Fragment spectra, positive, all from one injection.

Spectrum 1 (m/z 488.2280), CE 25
s, over 30% at m/z 93.0694 [C7H9+] 312.1957 [C20H26NO2+] 313.1621.
m, 5 to 30% at m/z 79.0538 [C6H7+] 105.0695 [C8H9+] 121.1008 [C9H13+] 130.0647 [C9H8N+] 157.0645 [C11H9O+] 172.0754 [C11H10NO+] 174.0910 [C11H12NO+] 294.1852 [C20H24NO+] 313.1980.
w, up to 5% at m/z 91.0538 94.0728 119.0851 123.0801 145.0643 [C10H9O+] 173.0594 221.0958 238.1225 [C16H16NO+] 277.1585 [C20H21O+] 313.1334 331.1428 367.9998.
Call: Best ion formula, uncertain: C26H34NO8+. Estimated probability 0.65.

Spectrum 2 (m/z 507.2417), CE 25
s, over 30% at m/z 331.2098 [C15H32NaO6+] 507.2425 [precursor].
m, 5 to 30% at m/z 427.1610.
w, up to 5% at m/z 55.0464 80.9236 114.0662 125.1126 164.8399 164.9157 229.0931 [C7H17O8+] 234.2621 271.9698 315.1241 331.0111 331.1157 331.1638 331.1862 353.2125 387.6957 408.1694 412.8405 433.3925 493.9277.
Call: Best ion formula, uncertain: C21H40NaO12+. Estimated probability 0.55.

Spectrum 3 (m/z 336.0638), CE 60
s, over 30% at m/z 230.0368 [C13H9ClNO+] 258.0317 [C14H9ClNO2+].
m, 5 to 30% at m/z 56.9648 105.0698 [C8H9+] 133.0647 [C9H9O+] 152.0618 166.0653 [C12H8N+] 167.0731 [C12H9N+•] 175.0309 [C11H8Cl+] 195.0676 228.0209 [C13H7ClNO+] 229.0293.
w, up to 5% at m/z 84.9597 85.0284 91.0542 [C7H7+] 93.0700 139.0546 149.0232 187.0309 189.0103 189.0211 194.0602 200.0266 [C12H7ClN+] 201.0100 [C12H6ClO+] 203.0256 222.0547 [C14H8NO2+] 242.0362 286.0267.
Call: Tentatively COC(=O)c1c(C)nc(CO)c(C(=O)O)c1-c1ccccc1Cl or a related isomer (C16H14ClNO5, [M+H]+). Estimated probability 0.51.
Possible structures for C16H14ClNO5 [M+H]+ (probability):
COC(=O)c1c(C)nc(CO)c(C(=O)O)c1-c1ccccc1Cl, p=0.40
COC(=O)c1c(CO)nc(C)c(C(=O)O)c1-c1ccccc1Cl (in silico), p=0.05
other, p=0.55

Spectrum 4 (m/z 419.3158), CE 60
s, over 30% at m/z 149.0235 [C8H5O3+].
m, 5 to 30% at m/z 53.0618 56.9648 57.0699 [C4H9+] 71.0856 [C5H11+] 80.9876 82.0105 84.9597 121.0281 [C7H5O2+] 139.0746 [C8H11O2+] 155.1117 179.0013 195.0831 197.0117 238.1204 243.1492 288.7071 302.0456 307.8342 338.7525 370.3257 392.4248.
w, up to 5% at m/z 196.8723 303.0527.
Call: Tentatively Diisononyl phthalate, CC(C)CCCCCCOC(=O)c1ccccc1C(=O)OCCCCCCC(C)C or a related isomer (C26H42O4, [M+H]+). Estimated probability 0.67.
Possible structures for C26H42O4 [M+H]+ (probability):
Diisononyl phthalate, CC(C)CCCCCCOC(=O)c1ccccc1C(=O)OCCCCCCC(C)C, p=0.16
Octyl decyl phthalate, CCCCCCCCCCOC(=O)c1ccccc1C(=O)OCCCCCCCC, p=0.07
Dinonyl phthalate, CCCCCCCCCOC(=O)c1ccccc1C(=O)OCCCCCCCCC, p=0.05
other, p=0.72

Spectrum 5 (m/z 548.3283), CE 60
s, over 30% at m/z 73.0286 [C3H5O2+].
m, 5 to 30% at m/z 89.0599 [C4H9O2+] 110.0712.
w, up to 5% at m/z 69.9720 87.0444 88.0204 95.9258 107.0862 180.0782 219.8546 277.9374 309.0663 379.1800 386.7408 442.4490 486.4429 530.3466.
Call: Best ion formula, uncertain: C23H50NO13+. Estimated probability 0.59.
Possible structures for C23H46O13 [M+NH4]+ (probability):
O=C(O)CCOCCOCCOCCOCCOCCOCCOCCOCCOCCOCCO, p=0.17
COC(=O)COCCOCCOCCOCCOCCOCCOCCOCCOCCOCCO, p=0.09
O=COCCOCCOCCOCCOCCOCCOCCOCCOCCOCCOCCO (in silico), p=0.07
other, p=0.67

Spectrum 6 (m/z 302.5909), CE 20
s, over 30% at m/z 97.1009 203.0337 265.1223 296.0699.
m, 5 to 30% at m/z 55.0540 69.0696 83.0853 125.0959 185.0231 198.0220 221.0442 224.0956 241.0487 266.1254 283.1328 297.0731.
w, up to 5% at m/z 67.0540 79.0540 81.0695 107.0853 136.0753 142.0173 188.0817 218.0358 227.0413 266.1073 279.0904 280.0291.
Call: Small ions: 97.1009 C7H13+, 83.0853 C6H11+, 69.0696 C5H9+, 55.0540 C4H7+. No formula scored well. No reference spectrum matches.

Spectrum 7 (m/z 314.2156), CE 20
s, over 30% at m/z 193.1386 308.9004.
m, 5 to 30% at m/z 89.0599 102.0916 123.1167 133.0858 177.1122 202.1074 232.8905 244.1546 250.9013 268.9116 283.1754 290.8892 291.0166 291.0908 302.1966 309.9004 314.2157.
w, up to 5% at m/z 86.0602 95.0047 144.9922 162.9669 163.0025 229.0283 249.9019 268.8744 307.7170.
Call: Small ions: 123.1167 C9H15+, 102.0916 C5H12NO+, 89.0599 C4H9O2+. No formula scored well. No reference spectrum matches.

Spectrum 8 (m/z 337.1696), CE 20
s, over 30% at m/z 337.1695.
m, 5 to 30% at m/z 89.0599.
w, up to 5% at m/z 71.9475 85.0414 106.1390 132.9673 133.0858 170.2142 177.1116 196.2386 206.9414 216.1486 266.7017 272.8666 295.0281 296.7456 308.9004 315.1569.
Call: Small ions: 133.0858 C6H13O3+, 89.0599 C4H9O2+. No formula scored well. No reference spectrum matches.

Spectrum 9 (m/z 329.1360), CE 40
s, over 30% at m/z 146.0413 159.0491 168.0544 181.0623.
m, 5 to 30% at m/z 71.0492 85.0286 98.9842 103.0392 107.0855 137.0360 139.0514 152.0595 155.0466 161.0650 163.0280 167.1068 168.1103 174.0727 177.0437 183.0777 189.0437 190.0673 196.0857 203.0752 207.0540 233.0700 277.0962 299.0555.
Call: Mass differences fit C6H10O4 to 183.0777. Small ions: 107.0855 C8H11+, 103.0392 C4H7O3+, 85.0286 C4H5O2+, 71.0492 C4H7O+. No formula scored well. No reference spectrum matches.

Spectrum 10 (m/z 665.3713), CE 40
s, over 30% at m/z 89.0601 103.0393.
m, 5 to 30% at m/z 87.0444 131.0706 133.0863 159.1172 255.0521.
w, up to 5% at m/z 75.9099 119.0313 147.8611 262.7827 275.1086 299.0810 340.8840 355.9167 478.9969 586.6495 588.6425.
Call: Small ions: 159.1172 C12H15+, 133.0863 C6H13O3+, 131.0706 C6H11O3+, 103.0393 C4H7O3+, 89.0601 C4H9O2+, 87.0444 C4H7O2+. No formula scored well. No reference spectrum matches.

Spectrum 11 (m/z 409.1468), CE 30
s, over 30% at m/z 233.1152 [C12H18NaO3+].
m, 5 to 30% at m/z 233.0799.
w, up to 5% at m/z 54.9004 55.0233 85.0283 139.0360 151.1117 [C10H15O+] 156.1074 171.9941 178.2258 199.0211 [C6H8NaO6+] 214.9181 233.0937 247.1211 262.2523 278.3360 306.7682 335.1956 347.1558 348.6805 354.3192 391.1809 406.2708 409.1514 [precursor].
Call: Likely formula C18H26O9 ([M+Na]+, ion C18H26NaO9+). A better scan would help confirm this. Estimated probability 0.88.

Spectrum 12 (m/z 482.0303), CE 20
s, over 30% at m/z 402.0731 [C16H15F3N3O4S+] 482.0300 [precursor].
w, up to 5% at m/z 268.0251.
Call: Likely formula C16H14F3N3O7S2 ([M+H]+, ion C16H15F3N3O7S2+). Class: Benzimidazoles. A better scan would help confirm this. Estimated probability 0.92.
Possible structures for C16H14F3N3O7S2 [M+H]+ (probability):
Cc1c(OCC(F)(F)F)ccnc1CS(=O)(=O)c1nc2ccc(OS(=O)(=O)O)cc2[nH]1 (in silico), p=0.08
Cc1c(OCC(F)(F)F)ccnc1CS(=O)(=O)c1nc2c(OS(=O)(=O)O)cccc2[nH]1 (in silico), p=0.03
other, p=0.89

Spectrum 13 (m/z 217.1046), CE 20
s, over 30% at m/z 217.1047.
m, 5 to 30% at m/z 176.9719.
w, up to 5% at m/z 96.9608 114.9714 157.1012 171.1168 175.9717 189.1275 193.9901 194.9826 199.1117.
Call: Small ions: 171.1168 C13H15+, 157.1012 C12H13+. No formula scored well. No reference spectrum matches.

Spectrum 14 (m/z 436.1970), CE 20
s, over 30% at m/z 274.1440 [C16H20NO3+] 436.1971 [precursor].
w, up to 5% at m/z 189.0548 [C11H9O3+] 260.1477.
Call: Best ion formula, uncertain: C22H30NO8+. Estimated probability 0.67.

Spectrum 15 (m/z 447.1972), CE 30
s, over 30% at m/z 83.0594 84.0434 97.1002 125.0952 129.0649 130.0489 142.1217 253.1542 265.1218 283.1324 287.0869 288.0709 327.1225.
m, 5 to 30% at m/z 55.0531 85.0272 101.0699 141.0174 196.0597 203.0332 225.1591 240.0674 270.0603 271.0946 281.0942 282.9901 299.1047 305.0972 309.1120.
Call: Best ion formula, uncertain: C19H31N2O10+. A better scan would help confirm this.

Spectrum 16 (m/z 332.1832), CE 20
s, over 30% at m/z 273.1093 [C14H18NaO4+].
m, 5 to 30% at m/z 107.0090 274.1127 332.1831 [precursor].
w, up to 5% at m/z 248.8999 266.9107 308.8688 308.8994.
Call: A weak lead: CAR 10:3, C17H27NO4, [M+Na]+. Estimated probability 0.57.

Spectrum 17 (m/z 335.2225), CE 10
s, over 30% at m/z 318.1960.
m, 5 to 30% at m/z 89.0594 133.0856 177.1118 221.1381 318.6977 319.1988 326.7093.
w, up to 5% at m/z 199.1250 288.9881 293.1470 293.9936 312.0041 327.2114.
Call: The ion is C20H31O4+. A better scan would help confirm this.

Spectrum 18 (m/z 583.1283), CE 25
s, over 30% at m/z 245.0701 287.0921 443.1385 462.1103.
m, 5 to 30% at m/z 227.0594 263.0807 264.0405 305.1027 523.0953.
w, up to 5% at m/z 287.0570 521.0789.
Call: Ranked ion formulas (unconfirmed): C27H29ClN2NaO7S+ (score 0.17, explains 100%). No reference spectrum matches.

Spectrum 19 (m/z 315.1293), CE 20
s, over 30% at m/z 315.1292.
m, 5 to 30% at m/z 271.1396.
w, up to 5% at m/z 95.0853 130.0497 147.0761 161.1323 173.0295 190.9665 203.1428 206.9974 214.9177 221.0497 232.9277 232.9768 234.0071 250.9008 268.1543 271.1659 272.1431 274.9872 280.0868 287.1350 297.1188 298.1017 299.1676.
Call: Mass differences fit CO2 to 271.1396. Ranked ion formulas (unconfirmed): C11H23O10+ (score 0.75, explains 33%). Top candidate: [M+H]+ of C11H22O10. Assuming C11H23O10+: fragment formulas: 297.1188 C11H21O9+, 271.1396 C10H23O8+. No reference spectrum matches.

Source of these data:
Organism listed for the study: Homo sapiens
Data set: Recurrent unidentified spectra of human urine (consensus spectra)
